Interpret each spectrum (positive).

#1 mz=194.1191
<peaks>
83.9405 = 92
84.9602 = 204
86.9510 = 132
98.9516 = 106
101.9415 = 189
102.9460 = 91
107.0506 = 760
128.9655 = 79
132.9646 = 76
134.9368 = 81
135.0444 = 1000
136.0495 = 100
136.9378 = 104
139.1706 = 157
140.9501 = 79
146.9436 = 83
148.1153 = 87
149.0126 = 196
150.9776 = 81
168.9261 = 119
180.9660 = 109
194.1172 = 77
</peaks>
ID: Losses from the precursor: C3H9N to 135.0444. RT 1.2 min.

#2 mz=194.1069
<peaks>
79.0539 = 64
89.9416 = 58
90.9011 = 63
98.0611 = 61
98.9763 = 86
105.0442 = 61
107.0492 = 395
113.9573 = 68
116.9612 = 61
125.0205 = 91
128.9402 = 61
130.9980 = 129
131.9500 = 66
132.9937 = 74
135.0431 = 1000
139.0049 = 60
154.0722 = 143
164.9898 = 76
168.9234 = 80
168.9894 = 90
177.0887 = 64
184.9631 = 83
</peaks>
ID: Unassigned. RT 2.1 min.

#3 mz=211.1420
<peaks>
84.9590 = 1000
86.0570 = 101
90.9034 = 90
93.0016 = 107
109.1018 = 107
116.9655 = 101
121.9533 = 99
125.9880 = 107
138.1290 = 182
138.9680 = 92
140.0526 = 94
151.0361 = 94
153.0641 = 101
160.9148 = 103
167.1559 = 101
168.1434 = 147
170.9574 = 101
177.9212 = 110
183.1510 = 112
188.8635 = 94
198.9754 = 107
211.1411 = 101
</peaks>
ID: No confident match or formula. RT 1.8 min.

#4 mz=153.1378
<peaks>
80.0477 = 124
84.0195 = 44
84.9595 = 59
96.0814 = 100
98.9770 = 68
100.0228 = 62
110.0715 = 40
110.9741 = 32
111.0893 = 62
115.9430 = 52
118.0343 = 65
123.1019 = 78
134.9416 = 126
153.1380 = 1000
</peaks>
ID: Composition C9H17N2+; not identified further. This scan alone may not settle the call. RT 2.3 min.

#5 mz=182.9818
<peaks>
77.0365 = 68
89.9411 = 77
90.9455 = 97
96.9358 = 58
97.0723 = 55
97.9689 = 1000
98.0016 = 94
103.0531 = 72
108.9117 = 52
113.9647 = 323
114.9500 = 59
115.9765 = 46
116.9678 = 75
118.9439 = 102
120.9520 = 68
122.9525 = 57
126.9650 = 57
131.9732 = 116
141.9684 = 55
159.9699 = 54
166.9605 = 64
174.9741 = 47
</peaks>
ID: Reads as inorganic or metal-containing ion. RT 2.0 min.

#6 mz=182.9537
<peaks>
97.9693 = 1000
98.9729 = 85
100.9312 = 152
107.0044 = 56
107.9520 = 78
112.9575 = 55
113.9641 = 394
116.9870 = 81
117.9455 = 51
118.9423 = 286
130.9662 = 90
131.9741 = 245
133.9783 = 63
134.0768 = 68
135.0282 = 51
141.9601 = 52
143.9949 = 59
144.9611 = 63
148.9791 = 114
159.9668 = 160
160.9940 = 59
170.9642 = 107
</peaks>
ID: Reads as inorganic or metal-containing ion. RT 1.9 min.

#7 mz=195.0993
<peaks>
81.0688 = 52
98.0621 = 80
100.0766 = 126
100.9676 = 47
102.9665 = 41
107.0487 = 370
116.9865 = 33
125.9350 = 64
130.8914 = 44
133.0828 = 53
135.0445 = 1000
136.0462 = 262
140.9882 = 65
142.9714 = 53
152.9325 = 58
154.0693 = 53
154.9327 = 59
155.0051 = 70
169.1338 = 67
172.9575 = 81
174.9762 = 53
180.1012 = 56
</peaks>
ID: No annotation. RT 2.4 min.

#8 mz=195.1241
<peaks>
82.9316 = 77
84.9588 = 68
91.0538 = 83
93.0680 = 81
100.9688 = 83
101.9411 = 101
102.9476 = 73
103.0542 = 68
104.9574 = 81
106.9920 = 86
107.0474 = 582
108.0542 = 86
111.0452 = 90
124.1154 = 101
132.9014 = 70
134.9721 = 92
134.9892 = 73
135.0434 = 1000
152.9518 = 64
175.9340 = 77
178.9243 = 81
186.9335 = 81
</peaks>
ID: Not annotated. RT 1.9 min.

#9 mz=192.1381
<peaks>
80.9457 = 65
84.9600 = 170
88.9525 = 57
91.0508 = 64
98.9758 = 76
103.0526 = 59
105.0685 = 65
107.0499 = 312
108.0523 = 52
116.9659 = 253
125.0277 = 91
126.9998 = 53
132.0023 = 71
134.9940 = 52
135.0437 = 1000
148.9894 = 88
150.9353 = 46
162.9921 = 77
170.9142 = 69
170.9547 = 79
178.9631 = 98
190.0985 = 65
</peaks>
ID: Composition C12H18NO+; not identified further. This scan alone may not settle the call. Some main peaks are unassigned, so the spectrum may be mixed. RT 2.3 min.

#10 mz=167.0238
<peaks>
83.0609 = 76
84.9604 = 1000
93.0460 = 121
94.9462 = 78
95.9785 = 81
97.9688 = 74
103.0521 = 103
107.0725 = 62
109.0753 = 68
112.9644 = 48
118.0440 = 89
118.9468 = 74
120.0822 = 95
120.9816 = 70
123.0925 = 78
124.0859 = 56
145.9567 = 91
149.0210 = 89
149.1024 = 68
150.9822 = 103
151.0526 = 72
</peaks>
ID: Low-mass fragments fit 83.0609 C4H7N2+. RT 1.5 min.

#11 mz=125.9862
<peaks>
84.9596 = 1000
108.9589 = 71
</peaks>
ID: Reads as inorganic or metal-containing ion. RT 1.6 min.

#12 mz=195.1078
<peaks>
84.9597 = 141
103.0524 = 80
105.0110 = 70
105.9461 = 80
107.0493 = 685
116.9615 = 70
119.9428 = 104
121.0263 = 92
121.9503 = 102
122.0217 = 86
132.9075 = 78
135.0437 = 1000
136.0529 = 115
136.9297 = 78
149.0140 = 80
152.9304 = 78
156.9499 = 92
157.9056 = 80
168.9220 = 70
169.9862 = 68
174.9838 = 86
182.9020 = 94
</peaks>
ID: No confident match or formula. RT 2.0 min.

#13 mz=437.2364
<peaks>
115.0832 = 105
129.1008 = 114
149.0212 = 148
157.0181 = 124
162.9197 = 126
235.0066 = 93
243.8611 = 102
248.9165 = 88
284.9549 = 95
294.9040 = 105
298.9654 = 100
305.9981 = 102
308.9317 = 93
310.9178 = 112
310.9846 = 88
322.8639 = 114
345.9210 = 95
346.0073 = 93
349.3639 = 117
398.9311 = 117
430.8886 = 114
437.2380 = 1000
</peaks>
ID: Composition C19H34N4NaO6+; not identified further. This ion alone may not settle the call. RT 2.5 min.

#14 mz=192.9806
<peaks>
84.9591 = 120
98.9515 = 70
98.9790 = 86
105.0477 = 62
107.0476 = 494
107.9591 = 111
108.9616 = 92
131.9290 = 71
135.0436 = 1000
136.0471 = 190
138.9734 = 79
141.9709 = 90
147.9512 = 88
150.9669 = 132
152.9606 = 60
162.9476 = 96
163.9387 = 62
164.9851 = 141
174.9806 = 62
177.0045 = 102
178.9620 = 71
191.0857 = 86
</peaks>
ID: Reads as inorganic or metal-containing ion. RT 1.1 min.

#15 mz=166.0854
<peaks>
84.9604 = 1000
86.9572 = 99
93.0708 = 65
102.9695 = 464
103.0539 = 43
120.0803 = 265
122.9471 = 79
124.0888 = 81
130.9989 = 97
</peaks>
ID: Composition C9H12NO2+; not identified further. Some main peaks are unassigned, so the spectrum may be mixed. RT 2.8 min.

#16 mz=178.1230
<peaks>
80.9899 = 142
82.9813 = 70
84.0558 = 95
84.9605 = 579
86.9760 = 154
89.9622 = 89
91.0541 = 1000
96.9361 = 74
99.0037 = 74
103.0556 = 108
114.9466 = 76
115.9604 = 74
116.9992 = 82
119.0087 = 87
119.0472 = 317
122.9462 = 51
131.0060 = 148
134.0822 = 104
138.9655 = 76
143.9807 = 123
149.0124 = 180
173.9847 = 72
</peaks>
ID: Composition C11H16NO+; not identified further. Some main peaks are unassigned, so the spectrum may be mixed. RT 2.3 min.

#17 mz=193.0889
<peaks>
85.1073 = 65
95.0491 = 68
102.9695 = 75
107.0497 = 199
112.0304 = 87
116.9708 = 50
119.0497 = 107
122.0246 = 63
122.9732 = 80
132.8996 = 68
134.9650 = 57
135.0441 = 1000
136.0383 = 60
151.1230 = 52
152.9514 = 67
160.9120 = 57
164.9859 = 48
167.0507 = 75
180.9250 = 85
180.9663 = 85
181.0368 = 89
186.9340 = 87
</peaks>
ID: No annotation. RT 2.7 min.

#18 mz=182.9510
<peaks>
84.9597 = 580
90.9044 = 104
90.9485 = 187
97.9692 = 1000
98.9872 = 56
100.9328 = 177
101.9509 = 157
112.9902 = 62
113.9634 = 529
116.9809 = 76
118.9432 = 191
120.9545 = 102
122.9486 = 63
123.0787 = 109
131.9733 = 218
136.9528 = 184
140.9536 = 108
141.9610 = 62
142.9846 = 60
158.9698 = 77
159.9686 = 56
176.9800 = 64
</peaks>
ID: Reads as inorganic or metal-containing ion. RT 2.7 min.

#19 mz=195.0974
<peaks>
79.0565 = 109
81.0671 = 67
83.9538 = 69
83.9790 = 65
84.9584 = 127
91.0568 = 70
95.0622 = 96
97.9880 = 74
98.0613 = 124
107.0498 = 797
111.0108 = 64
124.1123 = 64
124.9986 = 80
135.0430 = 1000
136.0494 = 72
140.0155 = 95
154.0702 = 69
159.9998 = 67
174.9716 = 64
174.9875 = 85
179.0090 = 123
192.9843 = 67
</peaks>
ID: Unassigned. RT 3.1 min.

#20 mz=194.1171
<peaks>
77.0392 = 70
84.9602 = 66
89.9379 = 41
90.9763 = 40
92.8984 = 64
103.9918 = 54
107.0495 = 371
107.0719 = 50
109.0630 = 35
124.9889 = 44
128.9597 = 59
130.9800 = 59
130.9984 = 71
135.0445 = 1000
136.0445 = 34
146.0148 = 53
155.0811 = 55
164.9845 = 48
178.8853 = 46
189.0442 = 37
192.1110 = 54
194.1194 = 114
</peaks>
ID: Composition C11H16NO2+; not identified further. This scan alone may not settle the call. RT 3.0 min.
Possible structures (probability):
13% (4-carboxyphenyl)methyl-trimethylazanium, C[N+](C)(C)Cc1ccc(C(=O)O)cc1 as [M]+
3% 2-phenyl-2-(trimethylazaniumyl)acetate, C[N+](C)(C)C(C(=O)[O-])c1ccccc1 as [M+H]+
3% C[N+](C)(C)CC(=O)c1ccc(O)cc1 as [M]+ (in silico)
81% not listed
Peak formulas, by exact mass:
194.1194 C11H16NO2+ precursor
135.0445 C8H7O2+
107.0495 C7H7O+
77.0392 C6H5+

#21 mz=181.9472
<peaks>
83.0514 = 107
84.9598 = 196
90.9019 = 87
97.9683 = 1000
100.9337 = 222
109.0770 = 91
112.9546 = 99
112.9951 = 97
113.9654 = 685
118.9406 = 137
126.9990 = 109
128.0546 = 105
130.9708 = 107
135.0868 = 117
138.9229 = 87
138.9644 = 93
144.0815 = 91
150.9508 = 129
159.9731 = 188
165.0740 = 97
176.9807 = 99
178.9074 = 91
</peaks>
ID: Reads as inorganic or metal-containing ion. RT 1.7 min.

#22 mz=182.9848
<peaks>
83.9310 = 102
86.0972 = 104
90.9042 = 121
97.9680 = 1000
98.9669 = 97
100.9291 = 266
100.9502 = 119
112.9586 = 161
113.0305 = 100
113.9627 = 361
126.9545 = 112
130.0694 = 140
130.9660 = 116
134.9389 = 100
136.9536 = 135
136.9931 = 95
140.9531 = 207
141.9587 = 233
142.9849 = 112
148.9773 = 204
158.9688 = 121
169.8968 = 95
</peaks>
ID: Reads as inorganic or metal-containing ion. RT 1.1 min.

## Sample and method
Acquired on: maXis
This injection: method: polar C18 reverse phase, positive ESI, maXis Q-ToF; run type: blank
Data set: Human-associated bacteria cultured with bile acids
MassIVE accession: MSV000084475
